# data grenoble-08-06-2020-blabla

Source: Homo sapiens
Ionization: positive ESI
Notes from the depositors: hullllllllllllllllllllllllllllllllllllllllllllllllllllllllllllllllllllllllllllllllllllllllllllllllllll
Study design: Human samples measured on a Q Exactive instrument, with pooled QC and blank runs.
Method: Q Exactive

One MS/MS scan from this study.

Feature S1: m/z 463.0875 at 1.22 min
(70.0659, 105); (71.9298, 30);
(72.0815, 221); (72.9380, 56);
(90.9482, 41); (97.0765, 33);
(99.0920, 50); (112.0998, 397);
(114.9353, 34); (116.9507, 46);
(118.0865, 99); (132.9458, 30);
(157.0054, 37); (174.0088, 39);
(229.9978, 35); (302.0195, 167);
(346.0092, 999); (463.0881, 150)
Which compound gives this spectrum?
Fragments with one fitting formula: 118.0865 C5H12NO2+, 99.0920 C5H11N2+, 72.0815 C4H10N+, 70.0659 C4H8N+.
